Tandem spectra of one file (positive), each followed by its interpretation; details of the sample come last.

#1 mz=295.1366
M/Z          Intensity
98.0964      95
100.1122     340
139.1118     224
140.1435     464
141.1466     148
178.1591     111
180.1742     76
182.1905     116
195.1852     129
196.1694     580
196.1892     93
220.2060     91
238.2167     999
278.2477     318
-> By mass alone: 100.1122 C6H14N+, 98.0964 C6H12N+. No confident formula. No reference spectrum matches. tR 86.5 min.

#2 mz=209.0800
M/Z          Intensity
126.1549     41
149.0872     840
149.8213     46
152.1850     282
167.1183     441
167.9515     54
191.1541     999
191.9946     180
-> Ion formula probably C11H13O4+. A better scan would help confirm this. Much of the strong signal is not assigned to this ion. tR 87.3 min.

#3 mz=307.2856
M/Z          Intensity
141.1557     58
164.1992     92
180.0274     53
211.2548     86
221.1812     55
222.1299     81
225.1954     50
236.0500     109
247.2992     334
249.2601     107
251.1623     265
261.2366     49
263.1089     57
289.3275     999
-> The ion is C18H35N4+. A better scan would help confirm this. Much of the strong signal is not assigned to this ion. tR 86.9 min.

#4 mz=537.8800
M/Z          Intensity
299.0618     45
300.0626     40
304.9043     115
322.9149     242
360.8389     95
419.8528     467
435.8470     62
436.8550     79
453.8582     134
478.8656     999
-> Reads as inorganic or metal-containing ion. (p = 0.80). tR 86.8 min.

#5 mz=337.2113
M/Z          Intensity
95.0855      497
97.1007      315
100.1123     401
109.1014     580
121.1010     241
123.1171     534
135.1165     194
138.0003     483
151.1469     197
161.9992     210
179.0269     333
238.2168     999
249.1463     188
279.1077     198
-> By mass alone: 135.1165 C10H15+, 123.1171 C9H15+, 121.1010 C9H13+, 109.1014 C8H13+, 100.1123 C6H14N+, 97.1007 C7H13+, 95.0855 C7H11+. Tentative formulas, best first: C18H29N2O4+ (score 0.12, explains 57%). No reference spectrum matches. tR 87.3 min.

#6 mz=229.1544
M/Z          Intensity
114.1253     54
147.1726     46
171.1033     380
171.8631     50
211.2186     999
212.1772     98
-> The ion is C11H21N2O3+. A better scan would help confirm this. Much of the strong signal is not assigned to this ion. tR 86.4 min.

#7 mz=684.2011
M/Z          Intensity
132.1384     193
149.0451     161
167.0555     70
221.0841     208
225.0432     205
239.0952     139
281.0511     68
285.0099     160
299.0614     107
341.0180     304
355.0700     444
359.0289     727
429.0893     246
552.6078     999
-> Reads as siloxane background ion. (p = 0.95). tR 86.4 min.

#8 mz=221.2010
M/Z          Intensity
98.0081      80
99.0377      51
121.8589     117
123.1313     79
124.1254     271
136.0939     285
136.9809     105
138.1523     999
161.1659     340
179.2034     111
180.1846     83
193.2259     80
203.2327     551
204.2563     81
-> Ion formula probably C14H25N2+. This ion alone may not settle the call. Much of the strong signal is not assigned to this ion. tR 86.7 min.

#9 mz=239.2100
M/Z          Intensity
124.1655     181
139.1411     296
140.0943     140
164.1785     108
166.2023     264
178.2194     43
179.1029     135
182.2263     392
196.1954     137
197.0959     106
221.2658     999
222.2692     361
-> The ion is C14H27N2O+. A better scan would help confirm this. Much of the strong signal is not assigned to this ion. tR 86.5 min.

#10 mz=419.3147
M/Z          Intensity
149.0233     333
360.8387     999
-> Ion C26H43O4+, likely [M+H]+ of C26H42O4; structure open. Much of the strong signal is not assigned to this ion. tR 87.2 min.

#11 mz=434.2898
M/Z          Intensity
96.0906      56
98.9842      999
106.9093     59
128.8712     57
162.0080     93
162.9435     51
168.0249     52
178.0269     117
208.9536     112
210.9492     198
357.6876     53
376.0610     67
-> Ion formula probably C25H40NO5+. A better scan would help confirm this. Much of the strong signal is not assigned to this ion. tR 87.0 min.

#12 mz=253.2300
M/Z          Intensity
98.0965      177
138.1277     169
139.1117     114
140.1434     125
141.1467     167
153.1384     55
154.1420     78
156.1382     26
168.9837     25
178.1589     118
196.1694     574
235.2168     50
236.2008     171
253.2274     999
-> Ion C15H29N2O+, likely [M+H]+ of C15H28N2O; structure open. (p = 0.74). tR 86.5 min.
Peak assignments: 253.2274 = precursor | 236.2008 = C15H26NO+ (NH3 lost) | 235.2168 = C15H27N2+ (H2O lost) | 196.1694 = C12H22NO+ (C3H7N lost) | 178.1589 = C12H20N+ (C3H9NO lost) | 156.1382 = C9H18NO+ (C6H11N lost) | 153.1384 = C9H17N2+ (C6H12O lost) | 140.1434 = C9H18N+ (C6H11NO lost) | 139.1117 = C9H15O+ (C6H14N2 lost) | 138.1277 = C9H16N+ (C6H13NO lost) | 98.0965 = C6H12N+ (C9H17NO lost)

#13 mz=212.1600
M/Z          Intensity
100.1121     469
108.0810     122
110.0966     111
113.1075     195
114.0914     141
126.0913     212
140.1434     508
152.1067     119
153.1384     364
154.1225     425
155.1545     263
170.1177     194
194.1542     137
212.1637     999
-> No confident formula. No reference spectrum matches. tR 87.2 min.

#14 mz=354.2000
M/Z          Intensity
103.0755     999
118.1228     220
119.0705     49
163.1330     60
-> By mass alone: 163.1330 C8H19O3+, 118.1228 C6H16NO+. Tentative formulas, best first: C17H28N3O5+ (score 0.10, explains 100%). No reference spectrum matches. tR 87.3 min.

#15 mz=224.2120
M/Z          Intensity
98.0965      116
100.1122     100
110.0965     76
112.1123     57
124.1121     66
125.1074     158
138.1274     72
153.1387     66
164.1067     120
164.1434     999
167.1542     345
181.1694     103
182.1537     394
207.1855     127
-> Ion C13H26N3+, likely [M+H]+ of C13H25N3; structure open. (p = 0.87). tR 86.8 min.
Chance of each structure for C13H25N3 [M+H]+: CC(C)C1N2CC3(C)CN1CC(C)(C2)C3N: 11% | none of these: 89%
Peak assignments: 207.1855 = C13H23N2+ (NH3 lost) | 181.1694 = C11H21N2+ (C2H5N lost) | 167.1542 = C10H19N2+ (C3H7N lost) | 164.1434 = C11H18N+ (C2H8N2 lost) | 153.1387 = C9H17N2+ (C4H9N lost) | 138.1274 = C9H16N+ (C4H10N2 lost) | 125.1074 = C7H13N2+ (C6H13N lost) | 124.1121 = C8H14N+ (C5H12N2 lost) | 112.1123 = C7H14N+ (C6H12N2 lost) | 110.0965 = C7H12N+ (C6H14N2 lost) | 100.1122 = C6H14N+ (C7H12N2 lost) | 98.0965 = C6H12N+ (C7H14N2 lost)

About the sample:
Sample origin: Homo sapiens
Acquired on: LTQ Orbitrap Velos
Treatment: icMERS-CoV infection
Time: 36 h
Material: primary human airway epithelial cells
Method: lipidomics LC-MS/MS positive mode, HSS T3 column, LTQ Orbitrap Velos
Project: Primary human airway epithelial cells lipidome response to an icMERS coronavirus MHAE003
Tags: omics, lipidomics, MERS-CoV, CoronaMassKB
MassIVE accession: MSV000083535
